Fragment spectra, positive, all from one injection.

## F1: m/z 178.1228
58.0656 | 185 = C3H8N+ dimethyliminium; 59.0735 | 14; 73.0287 | 50; 88.0215 | 14
91.0543 | 104 = C7H7+; 105.0335 | 61 = C7H5O+ benzoyl; 119.0492 | 453 = C8H7O+ (*CC(=O)c1ccccc1); 120.0522 | 35
155.9747 | 17; 178.1227 | 999 = C11H16NO+ (precursor)
Best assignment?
Likely trimethyl(phenacyl)azanium, C[N+](C)(C)CC(=O)c1ccccc1 (C11H16NO, [M]+). Confidence 0.76. Eluted at 182 s.
Ranked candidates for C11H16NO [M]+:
  0.76 trimethyl(phenacyl)azanium, C[N+](C)(C)CC(=O)c1ccccc1
  0.24 other

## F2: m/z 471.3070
56.0499 | 71 = C3H6N+; 57.0704 | 37 = C4H9+; 81.0700 | 125 = C6H9+; 84.0446 | 118 = C4H6NO+
84.0809 | 46 = C5H10N+; 85.0648 | 118 = C5H9O+; 123.1168 | 324 = C9H15+; 125.0959 | 38 = C8H13O+
145.0495 | 88 = C6H9O4+; 162.0764 | 144 = C6H12NO4+; 184.1694 | 71 = C11H22NO+; 202.1072 | 434 = C9H16NO4+
258.1696 | 38 = C13H24NO4+; 284.1857 | 38 = C15H26NO4+; 302.1948 | 54; 324.2168 | 210 = C18H30NO4+
325.2211 | 52; 331.1853 | 151 = C15H27N2O6+; 371.2176 | 538 = C18H31N2O6+; 372.2217 | 103
424.3049 | 44; 471.3063 | 999 = C24H43N2O7+ (precursor)
What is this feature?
Ion formula probably C24H43N2O7+. Confidence 0.78. Eluted at 173 s.

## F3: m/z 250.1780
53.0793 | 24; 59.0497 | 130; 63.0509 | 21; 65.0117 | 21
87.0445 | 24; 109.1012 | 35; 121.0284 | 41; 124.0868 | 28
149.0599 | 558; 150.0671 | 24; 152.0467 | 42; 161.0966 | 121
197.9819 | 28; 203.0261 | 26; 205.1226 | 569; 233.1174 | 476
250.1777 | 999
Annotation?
Ion formula C13H25NNaO2+; adduct and structure open. Another ion of the same compound would help confirm this. Much of the strong signal is not assigned to this ion. Eluted at 188 s.

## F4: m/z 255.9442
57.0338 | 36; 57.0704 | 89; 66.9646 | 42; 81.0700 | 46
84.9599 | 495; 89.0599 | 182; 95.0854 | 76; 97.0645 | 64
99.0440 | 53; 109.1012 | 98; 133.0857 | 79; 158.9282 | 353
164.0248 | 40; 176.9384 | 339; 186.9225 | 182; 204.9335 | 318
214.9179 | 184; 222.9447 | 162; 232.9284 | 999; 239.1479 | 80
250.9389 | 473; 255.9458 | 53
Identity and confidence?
Likely inorganic or metal-containing ion. Confidence 0.80. Eluted at 185 s.

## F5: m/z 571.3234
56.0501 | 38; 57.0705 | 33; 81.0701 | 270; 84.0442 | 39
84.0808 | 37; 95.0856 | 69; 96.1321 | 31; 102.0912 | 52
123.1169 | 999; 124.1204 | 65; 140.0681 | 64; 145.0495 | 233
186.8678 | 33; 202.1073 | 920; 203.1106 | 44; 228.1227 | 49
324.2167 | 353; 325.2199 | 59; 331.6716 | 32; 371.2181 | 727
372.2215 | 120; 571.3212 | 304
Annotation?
Small ions: 123.1169 C9H15+, 102.0912 C5H12NO+, 95.0856 C7H11+, 81.0701 C6H9+. Eluted at 182 s.

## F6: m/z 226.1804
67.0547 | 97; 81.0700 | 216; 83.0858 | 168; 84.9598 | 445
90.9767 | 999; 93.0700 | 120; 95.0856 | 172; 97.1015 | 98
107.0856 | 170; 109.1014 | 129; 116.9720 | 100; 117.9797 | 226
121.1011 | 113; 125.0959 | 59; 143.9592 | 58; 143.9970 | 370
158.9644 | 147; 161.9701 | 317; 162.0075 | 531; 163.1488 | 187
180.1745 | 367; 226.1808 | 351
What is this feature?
Ion formula probably C13H24NO2+. Much of the strong signal is not assigned to this ion. Eluted at 176 s.

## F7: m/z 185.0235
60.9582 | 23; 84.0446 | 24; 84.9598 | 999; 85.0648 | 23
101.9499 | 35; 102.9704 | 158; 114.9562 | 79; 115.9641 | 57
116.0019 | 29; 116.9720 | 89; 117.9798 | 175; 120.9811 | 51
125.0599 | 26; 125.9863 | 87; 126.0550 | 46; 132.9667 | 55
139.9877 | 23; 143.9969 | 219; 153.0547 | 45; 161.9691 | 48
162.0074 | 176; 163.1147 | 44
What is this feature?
Likely inorganic or metal-containing ion. Confidence 0.80. Eluted at 175 s.

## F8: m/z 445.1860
69.0339 | 130 = C4H5O+; 102.0914 | 21; 107.0862 | 27; 119.0857 | 999 = C9H11+
120.0889 | 116; 131.0497 | 31; 133.0646 | 99 = C9H9O+; 135.0806 | 36
147.0657 | 76 = C6H11O4+; 149.0601 | 127 = C9H9O2+; 165.0552 | 21; 167.0558 | 27
232.9285 | 32
Best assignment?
Ion C24H29O8+, likely [M+H]+ of C24H28O8; structure open. Confidence 0.75. Eluted at 186 s.

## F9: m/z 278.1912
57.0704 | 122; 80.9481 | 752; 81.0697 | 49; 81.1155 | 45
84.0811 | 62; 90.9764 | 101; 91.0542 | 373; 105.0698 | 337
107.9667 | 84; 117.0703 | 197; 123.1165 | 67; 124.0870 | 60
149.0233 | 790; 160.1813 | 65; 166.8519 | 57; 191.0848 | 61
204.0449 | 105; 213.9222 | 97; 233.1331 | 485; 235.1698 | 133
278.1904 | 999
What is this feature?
Ion formula C20H24N+; adduct and structure open. Eluted at 174 s.

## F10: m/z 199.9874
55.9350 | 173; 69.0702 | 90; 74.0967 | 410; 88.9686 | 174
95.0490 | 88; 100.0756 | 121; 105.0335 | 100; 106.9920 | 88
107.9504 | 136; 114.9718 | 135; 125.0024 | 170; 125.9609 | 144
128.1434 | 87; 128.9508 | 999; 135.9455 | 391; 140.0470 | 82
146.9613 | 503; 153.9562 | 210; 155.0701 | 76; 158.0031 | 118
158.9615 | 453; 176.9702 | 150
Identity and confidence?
Likely inorganic or metal-containing ion. Confidence 0.80. Eluted at 179 s.

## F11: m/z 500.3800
57.0340 | 71 = C3H5O+; 59.0497 | 999 = C3H7O+; 60.0531 | 25; 115.0755 | 31
117.0911 | 380 = C6H13O2+; 175.1331 | 139 = C9H19O3+; 233.1751 | 43 = C12H25O4+; 447.3493 | 29
Best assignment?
Likely PPG (8), CC(O)COC(C)COC(C)COC(C)COC(C)COC(C)COC(C)COC(C)CO (C24H50O9, [M+NH4]+). Class: Organooxygen compounds. Confidence 0.72. Eluted at 185 s.
Ranked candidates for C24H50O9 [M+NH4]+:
  0.72 PPG (8), CC(O)COC(C)COC(C)COC(C)COC(C)COC(C)COC(C)COC(C)CO
  0.06 CC(O)COC(C)COC(C)COC(C)COCC(C)OCC(C)OCC(C)OCC(C)O
  0.22 other

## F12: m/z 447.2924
81.0701 | 35 = C6H9+; 91.0574 | 50; 133.0646 | 169 = C9H9O+; 314.6815 | 34
447.2924 | 999 = C21H44NaO8+ (precursor)
Annotation?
Likely PPG (7), CC(O)COC(C)COC(C)COC(C)COC(C)COC(C)COC(C)CO (C21H44O8, [M+Na]+). Class: Organooxygen compounds. Another ion of the same compound would help confirm this. Confidence 0.80. Eluted at 173 s.

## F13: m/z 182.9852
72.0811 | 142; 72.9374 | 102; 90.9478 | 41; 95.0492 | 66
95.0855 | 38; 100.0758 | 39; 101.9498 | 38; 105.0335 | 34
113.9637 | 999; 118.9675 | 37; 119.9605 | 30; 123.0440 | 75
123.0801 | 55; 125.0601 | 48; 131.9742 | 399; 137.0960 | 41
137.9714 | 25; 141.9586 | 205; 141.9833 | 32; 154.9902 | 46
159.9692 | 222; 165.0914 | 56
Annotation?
Probably not a sample metabolite as such: iron adduct ion, FeC5H7N2O2+. Confidence 0.93. Eluted at 177 s.

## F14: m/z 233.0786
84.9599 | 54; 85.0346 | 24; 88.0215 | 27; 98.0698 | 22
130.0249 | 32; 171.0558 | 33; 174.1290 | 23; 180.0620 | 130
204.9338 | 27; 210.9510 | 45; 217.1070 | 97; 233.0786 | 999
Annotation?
Ion formula C11H14NaO4+; adduct and structure open. This scan alone may not settle the call. Eluted at 173 s.

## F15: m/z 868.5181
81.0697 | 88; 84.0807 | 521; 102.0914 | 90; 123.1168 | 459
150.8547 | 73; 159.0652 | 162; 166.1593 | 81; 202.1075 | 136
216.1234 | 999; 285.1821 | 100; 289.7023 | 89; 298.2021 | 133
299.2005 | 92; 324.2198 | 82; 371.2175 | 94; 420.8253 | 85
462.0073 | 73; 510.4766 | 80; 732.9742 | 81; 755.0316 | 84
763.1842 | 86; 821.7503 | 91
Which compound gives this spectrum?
Small ions: 166.1593 C11H20N+, 123.1168 C9H15+, 102.0914 C5H12NO+, 84.0807 C5H10N+, 81.0697 C6H9+. Commonly read as 84.0807 (lysine or pipecolate immonium), though other structures fit. Eluted at 183 s.

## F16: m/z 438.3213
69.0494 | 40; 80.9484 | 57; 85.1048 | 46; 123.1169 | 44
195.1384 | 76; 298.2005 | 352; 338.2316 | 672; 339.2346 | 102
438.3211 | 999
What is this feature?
Candidate ion formulas, none certain: C25H44NO5+ (score 0.77, explains 66%). Under C25H44NO5+: main product ions: 338.2316 C19H32NO4+, 298.2005 C16H28NO4+, 195.1384 C12H19O2+, 123.1169 C9H15+. Eluted at 174 s.

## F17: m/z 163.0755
84.9599 | 61; 100.0243 | 108; 105.0335 | 999 = C7H5O+; 106.0371 | 73
107.0491 | 133 = C7H7O+; 116.9660 | 47; 118.0347 | 33; 135.0803 | 90 = C9H11O+
139.9820 | 135; 140.0299 | 33; 145.0650 | 22; 163.0754 | 321 = C10H11O2+ (precursor)
What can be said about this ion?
Ion formula C10H11O2+; adduct and structure open. This scan alone may not settle the call. Confidence 0.98. Eluted at 184 s.
Ranked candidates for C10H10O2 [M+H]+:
  0.43 Allyl benzoate, C=CCOC(=O)c1ccccc1
  0.16 Benzoylacetone, CC(=O)CC(=O)c1ccccc1
  0.41 other

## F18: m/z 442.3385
57.0340 | 83 = C3H5O+; 59.0496 | 999 = C3H7O+; 60.0530 | 33; 90.9767 | 30
117.0910 | 370 = C6H13O2+; 175.1330 | 135 = C9H19O3+; 233.1756 | 32; 425.3100 | 33
Which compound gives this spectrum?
Likely PPG (7), CC(O)COC(C)COC(C)COC(C)COC(C)COC(C)COC(C)CO (C21H44O8, [M+NH4]+). Class: Organooxygen compounds. Confidence 0.86. Eluted at 172 s.
Ranked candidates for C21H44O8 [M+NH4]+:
  0.86 PPG (7), CC(O)COC(C)COC(C)COC(C)COC(C)COC(C)COC(C)CO
  0.03 CC(O)COCC(C)OCC(C)OCC(C)OCC(C)OCC(C)OCC(C)O
  0.11 other

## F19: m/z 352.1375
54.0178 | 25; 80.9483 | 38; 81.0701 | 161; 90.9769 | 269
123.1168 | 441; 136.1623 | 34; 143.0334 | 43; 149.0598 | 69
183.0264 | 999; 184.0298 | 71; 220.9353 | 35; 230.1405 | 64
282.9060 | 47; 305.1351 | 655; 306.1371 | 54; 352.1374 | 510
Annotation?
Candidate ion formulas, none certain: C21H22NO2S+ (score 0.11, explains 56%). Small ions: 123.1168 C9H15+, 81.0701 C6H9+. Eluted at 181 s.

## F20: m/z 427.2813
58.0656 | 999 = C3H8N+; 81.0701 | 92 = C6H9+; 84.0808 | 100 = C5H10N+; 90.9768 | 23
123.1170 | 318 = C9H15+; 140.1433 | 159 = C9H18N+; 213.0377 | 48; 232.9279 | 107
250.9392 | 31; 258.1683 | 139; 377.9651 | 23; 380.2797 | 79
427.2798 | 541 = C22H39N2O6+ (precursor)
Best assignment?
Ion C22H39N2O6+, likely [M+H]+ of C22H38N2O6; structure open. Confidence 0.76. Eluted at 181 s.

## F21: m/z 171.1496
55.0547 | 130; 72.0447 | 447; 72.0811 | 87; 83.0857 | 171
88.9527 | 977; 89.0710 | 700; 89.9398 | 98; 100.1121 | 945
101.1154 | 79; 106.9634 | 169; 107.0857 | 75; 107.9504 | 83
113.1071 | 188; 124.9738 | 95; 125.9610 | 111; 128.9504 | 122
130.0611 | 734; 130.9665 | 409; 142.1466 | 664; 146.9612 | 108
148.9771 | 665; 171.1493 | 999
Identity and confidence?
Ion C9H19N2O+, likely [M+H]+ of C9H18N2O; structure open. Eluted at 183 s.

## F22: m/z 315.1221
105.0336 | 161 = C7H5O+ benzoyl; 123.1168 | 58; 149.0598 | 999 = C9H9O2+ (*CCOC(=O)c1ccccc1); 150.0632 | 110
Identity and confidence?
Likely Diethylene glycol dibenzoate, O=C(OCCOCCOC(=O)c1ccccc1)c1ccccc1 (C18H18O5, [M+H]+). Confidence 0.84. Eluted at 183 s.
Ranked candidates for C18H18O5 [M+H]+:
  0.84 Diethylene glycol dibenzoate, O=C(OCCOCCOC(=O)c1ccccc1)c1ccccc1
  0.16 other

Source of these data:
Instrument: Q Exactive
Run type: blank
Method: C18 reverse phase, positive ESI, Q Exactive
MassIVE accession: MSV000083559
